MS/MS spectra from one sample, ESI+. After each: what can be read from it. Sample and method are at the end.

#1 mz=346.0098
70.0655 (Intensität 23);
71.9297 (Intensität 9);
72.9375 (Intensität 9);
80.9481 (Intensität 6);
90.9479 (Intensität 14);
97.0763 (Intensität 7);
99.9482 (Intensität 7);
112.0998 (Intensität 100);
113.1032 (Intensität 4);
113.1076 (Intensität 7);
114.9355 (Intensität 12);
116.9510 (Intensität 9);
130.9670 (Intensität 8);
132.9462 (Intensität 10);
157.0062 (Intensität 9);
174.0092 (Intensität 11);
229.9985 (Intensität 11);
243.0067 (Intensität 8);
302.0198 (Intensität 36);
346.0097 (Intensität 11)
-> Probably not a sample metabolite as such: iron adduct ion, FeC10H14N2O8+. RT 131 s.

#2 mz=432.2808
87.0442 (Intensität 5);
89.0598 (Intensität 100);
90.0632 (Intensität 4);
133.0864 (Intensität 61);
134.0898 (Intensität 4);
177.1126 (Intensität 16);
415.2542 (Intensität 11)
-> [M+NH4]+ of C18H38O10, probably Nonaethylene glycol, OCCOCCOCCOCCOCCOCCOCCOCCOCCO. Likely class: Organooxygen compounds. RT 125 s.
Candidates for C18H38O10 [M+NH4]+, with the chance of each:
  Nonaethylene glycol, OCCOCCOCCOCCOCCOCCOCCOCCOCCO: 0.88
  something else: 0.12
Fragment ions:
  m/z 87.0442 C4H7O2+
  m/z 89.0598 C4H9O2+
  m/z 133.0864 C6H13O3+
  m/z 177.1126 C8H17O4+
  m/z 415.2542 C18H39O10+ (NH3 lost)

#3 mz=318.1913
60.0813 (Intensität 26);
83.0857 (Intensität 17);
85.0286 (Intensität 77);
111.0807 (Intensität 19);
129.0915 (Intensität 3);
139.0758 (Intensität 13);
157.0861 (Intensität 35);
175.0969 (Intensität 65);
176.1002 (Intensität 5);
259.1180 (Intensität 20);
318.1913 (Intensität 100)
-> Tentatively the lipid CAR 8:1;O2 (C15H27NO6, [M+H]+). RT 115 s.
Fragment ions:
  m/z 60.0813 C3H10N+
  m/z 83.0857 C6H11+
  m/z 85.0286 C4H5O2+
  m/z 111.0807 C7H11O+
  m/z 129.0915 C7H13O2+
  m/z 139.0758 C8H11O2+
  m/z 157.0861 C8H13O3+
  m/z 175.0969 C8H15O4+
  m/z 259.1180 C12H19O6+ (C3H9N lost)
  m/z 318.1913 C15H28NO6+ precursor

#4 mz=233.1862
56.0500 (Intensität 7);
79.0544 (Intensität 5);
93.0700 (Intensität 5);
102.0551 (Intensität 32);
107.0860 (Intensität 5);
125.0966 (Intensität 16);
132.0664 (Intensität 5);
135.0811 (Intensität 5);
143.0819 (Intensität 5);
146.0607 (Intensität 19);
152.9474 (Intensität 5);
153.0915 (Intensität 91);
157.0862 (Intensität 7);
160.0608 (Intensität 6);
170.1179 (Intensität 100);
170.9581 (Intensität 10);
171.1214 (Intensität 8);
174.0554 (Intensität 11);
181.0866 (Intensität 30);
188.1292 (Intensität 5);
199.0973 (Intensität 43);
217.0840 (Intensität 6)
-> Best ion formula, uncertain: C11H25N2O3+. This ion alone may not settle the call. Some main peaks are unassigned, so the spectrum may be mixed. RT 127 s.

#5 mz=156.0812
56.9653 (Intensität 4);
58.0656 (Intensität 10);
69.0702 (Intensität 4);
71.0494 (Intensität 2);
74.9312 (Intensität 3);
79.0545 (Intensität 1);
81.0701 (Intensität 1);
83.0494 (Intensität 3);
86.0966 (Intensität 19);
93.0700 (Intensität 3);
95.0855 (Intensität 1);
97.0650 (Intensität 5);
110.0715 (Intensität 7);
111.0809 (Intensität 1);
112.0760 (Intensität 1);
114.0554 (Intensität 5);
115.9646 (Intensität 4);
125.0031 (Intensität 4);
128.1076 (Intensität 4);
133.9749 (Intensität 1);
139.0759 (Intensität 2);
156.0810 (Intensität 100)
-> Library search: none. No confident formula. RT 112 s.

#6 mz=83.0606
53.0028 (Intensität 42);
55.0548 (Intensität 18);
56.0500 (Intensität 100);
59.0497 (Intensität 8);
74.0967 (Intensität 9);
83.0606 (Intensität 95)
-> Ion C4H7N2+, likely [M+H]+ of C4H6N2; structure open. RT 122 s.
Candidates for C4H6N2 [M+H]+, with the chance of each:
  Fomepizole, Cc1cn[nH]c1: 0.42
  4-methylimidazole, Cc1cnc[nH]1: 0.08
  something else: 0.50
Fragment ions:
  m/z 56.0500 C3H6N+ (HCN lost)
  m/z 83.0606 C4H7N2+ precursor

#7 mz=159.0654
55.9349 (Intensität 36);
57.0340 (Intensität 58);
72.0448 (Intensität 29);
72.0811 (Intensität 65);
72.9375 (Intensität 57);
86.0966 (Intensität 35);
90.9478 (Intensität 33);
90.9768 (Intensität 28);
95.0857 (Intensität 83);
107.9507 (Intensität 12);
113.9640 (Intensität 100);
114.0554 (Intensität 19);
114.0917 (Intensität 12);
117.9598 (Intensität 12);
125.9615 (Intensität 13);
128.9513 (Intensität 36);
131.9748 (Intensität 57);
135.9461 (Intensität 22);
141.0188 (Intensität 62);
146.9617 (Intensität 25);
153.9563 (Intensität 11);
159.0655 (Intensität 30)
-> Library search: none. No confident formula. By mass alone: 114.0554 C5H8NO2+, 57.0340 C3H5O+. RT 130 s.

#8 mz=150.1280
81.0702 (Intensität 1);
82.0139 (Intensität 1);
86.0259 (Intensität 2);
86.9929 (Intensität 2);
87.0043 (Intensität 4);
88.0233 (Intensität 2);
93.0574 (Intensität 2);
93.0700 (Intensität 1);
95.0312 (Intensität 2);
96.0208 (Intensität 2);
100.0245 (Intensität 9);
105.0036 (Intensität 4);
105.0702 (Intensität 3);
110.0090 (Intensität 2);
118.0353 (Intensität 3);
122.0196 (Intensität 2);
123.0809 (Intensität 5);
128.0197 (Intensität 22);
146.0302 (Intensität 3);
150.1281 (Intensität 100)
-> Best ion formula, uncertain: C10H16N+. RT 121 s.

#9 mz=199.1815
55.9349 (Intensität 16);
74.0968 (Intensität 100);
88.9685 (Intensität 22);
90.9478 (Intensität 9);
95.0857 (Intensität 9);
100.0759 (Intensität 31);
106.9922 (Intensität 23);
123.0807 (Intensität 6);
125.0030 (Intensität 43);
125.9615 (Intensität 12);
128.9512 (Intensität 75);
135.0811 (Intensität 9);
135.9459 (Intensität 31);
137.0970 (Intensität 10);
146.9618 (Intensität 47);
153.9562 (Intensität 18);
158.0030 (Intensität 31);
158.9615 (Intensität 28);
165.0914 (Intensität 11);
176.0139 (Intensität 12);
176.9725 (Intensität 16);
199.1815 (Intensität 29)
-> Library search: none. No confident formula. By mass alone: 100.0759 C5H10NO+, 95.0857 C7H11+, 74.0968 C4H12N+. RT 131 s.

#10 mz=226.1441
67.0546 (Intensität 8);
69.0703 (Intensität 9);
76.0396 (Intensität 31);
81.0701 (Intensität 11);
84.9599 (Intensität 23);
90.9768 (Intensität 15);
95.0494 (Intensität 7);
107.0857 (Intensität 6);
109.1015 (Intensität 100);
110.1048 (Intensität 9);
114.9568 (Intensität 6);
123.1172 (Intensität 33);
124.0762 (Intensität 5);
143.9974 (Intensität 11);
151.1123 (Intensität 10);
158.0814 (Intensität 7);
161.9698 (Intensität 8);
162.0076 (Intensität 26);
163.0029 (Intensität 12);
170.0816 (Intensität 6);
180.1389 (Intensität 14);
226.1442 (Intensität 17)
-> Ion C12H20NO3+, likely [M+H]+ of C12H19NO3; structure open. Likely class: Carboxylic acids and derivatives. RT 123 s.
Fragment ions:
  m/z 67.0546 C5H7+
  m/z 69.0703 C5H9+
  m/z 76.0396 C2H6NO2+
  m/z 81.0701 C6H9+
  m/z 95.0494 C6H7O+
  m/z 107.0857 C8H11+
  m/z 109.1015 C8H13+
  m/z 123.1172 C9H15+
  m/z 124.0762 C7H10NO+
  m/z 151.1123 C10H15O+ (C2H5NO2 lost)
  m/z 158.0814 C7H12NO3+ (C5H8 lost)
  m/z 170.0816 C8H12NO3+ (C4H8 lost)
  m/z 180.1389 C11H18NO+ (CH2O2 lost)
  m/z 226.1442 C12H20NO3+ precursor

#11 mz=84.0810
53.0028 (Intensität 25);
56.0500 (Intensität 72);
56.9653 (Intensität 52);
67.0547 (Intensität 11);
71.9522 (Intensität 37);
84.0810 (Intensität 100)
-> Ion formula C5H10N+; adduct and structure open. RT 122 s.

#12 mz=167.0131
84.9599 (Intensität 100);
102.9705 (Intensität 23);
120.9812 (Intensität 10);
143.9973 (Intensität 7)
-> Likely inorganic or metal-containing ion. RT 132 s.

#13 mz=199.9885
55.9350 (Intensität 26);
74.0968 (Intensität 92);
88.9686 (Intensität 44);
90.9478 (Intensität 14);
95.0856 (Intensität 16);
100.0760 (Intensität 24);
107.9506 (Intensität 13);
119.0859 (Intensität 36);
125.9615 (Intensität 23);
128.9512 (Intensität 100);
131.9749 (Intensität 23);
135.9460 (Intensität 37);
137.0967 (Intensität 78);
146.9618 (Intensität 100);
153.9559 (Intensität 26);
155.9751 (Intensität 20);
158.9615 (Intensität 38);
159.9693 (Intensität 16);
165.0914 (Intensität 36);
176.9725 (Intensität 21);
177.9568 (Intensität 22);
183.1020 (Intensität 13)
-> Likely inorganic or metal-containing ion. RT 116 s.

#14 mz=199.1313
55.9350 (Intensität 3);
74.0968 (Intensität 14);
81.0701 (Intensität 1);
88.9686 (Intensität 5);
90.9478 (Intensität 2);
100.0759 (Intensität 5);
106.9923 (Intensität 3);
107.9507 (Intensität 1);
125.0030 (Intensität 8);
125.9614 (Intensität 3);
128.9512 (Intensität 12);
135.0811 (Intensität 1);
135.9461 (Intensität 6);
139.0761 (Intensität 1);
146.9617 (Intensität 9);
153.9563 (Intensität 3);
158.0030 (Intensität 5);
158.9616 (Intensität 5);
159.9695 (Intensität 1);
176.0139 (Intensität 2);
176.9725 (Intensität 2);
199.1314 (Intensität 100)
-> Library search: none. No confident formula. By mass alone: 139.0761 C8H11O2+, 81.0701 C6H9+, 74.0968 C4H12N+. RT 132 s.

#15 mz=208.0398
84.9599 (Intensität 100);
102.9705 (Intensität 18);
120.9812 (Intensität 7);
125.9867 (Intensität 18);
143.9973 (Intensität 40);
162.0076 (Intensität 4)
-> Probably not a sample metabolite as such: calcium adduct ion, CaC7H10N3O2+. RT 131 s.

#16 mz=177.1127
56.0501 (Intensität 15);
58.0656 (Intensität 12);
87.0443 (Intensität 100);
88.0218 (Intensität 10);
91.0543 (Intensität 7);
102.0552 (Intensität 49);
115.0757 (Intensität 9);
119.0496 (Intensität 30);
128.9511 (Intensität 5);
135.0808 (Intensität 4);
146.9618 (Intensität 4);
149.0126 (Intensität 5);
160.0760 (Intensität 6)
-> Ion C8H17O4+, likely [M+H]+ of C8H16O4; structure open. Some main peaks are unassigned, so the spectrum may be mixed. RT 128 s.

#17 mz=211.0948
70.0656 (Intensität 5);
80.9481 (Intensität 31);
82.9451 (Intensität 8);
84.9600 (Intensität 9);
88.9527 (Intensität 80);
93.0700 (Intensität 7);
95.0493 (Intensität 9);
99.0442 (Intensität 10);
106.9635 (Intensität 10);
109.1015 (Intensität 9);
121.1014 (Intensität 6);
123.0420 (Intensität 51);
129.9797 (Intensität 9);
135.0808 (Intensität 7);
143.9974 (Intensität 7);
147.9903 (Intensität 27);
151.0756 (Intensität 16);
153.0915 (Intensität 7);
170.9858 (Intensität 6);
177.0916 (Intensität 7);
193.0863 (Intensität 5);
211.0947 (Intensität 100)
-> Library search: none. No confident formula. By mass alone: 121.1014 C9H13+, 109.1015 C8H13+, 99.0442 C5H7O2+, 95.0493 C6H7O+, 93.0700 C7H9+, 70.0656 C4H8N+. RT 111 s.

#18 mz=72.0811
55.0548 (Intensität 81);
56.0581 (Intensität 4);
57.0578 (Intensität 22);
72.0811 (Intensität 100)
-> Ion formula C4H10N+; adduct and structure open. RT 114 s.
Fragment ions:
  m/z 55.0548 C4H7+ (NH3 lost)
  m/z 72.0811 C4H10N+ precursor

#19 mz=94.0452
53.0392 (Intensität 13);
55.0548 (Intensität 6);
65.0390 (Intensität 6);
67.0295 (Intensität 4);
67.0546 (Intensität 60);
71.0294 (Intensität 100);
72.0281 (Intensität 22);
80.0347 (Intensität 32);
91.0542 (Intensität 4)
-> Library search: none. No confident formula. RT 115 s.

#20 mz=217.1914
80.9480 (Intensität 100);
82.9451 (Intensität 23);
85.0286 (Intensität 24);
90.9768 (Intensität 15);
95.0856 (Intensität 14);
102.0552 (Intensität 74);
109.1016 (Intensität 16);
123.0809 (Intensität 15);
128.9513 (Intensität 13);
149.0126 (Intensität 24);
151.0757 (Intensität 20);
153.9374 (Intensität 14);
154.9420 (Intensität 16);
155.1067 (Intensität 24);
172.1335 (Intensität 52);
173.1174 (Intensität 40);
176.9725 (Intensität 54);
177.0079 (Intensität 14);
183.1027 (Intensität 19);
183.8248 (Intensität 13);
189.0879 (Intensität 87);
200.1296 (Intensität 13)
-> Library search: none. No confident formula. Neutral losses: C2H7N to 172.1335. By mass alone: 172.1335 C9H18NO2+, 109.1016 C8H13+, 102.0552 C4H8NO2+, 95.0856 C7H11+. RT 132 s.

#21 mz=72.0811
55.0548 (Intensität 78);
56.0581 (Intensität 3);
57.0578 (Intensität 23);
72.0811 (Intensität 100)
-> Best ion formula, uncertain: C4H10N+. RT 126 s.
Fragment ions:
  m/z 55.0548 C4H7+ (NH3 lost)
  m/z 72.0811 C4H10N+ precursor

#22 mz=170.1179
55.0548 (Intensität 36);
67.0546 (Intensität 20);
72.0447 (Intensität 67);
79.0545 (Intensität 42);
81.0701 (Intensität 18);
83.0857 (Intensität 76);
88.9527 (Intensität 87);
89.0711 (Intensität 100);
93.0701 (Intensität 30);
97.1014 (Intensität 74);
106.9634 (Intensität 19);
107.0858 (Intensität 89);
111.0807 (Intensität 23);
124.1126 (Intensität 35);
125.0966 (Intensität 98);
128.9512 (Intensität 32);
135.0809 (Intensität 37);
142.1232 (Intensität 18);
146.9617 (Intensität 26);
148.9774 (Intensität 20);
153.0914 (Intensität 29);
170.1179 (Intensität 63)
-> Ion formula C9H16NO2+; adduct and structure open. RT 126 s.
Fragment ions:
  m/z 55.0548 C4H7+
  m/z 67.0546 C5H7+
  m/z 72.0447 C3H6NO+ (C6H10O lost)
  m/z 79.0545 C6H7+ (C3H9NO2 lost)
  m/z 81.0701 C6H9+ (C3H7NO2 lost)
  m/z 83.0857 C6H11+ (C3H5NO2 lost)
  m/z 93.0701 C7H9+ (C2H7NO2 lost)
  m/z 97.1014 C7H13+ (C2H3NO2 lost)
  m/z 107.0858 C8H11+ (CH5NO2 lost)
  m/z 111.0807 C7H11O+ (C2H5NO lost)
  m/z 124.1126 C8H14N+ (CH2O2 lost)
  m/z 125.0966 C8H13O+ (CH3NO lost)
  m/z 135.0809 C9H11O+ (H2O + NH3 lost)
  m/z 142.1232 C8H16NO+ (CO lost)
  m/z 153.0914 C9H13O2+ (NH3 lost)
  m/z 170.1179 C9H16NO2+ precursor

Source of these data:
Species: Mus musculus
Instrument: Q Exactive
Material: blood plasma
Time: 10 weeks
Study: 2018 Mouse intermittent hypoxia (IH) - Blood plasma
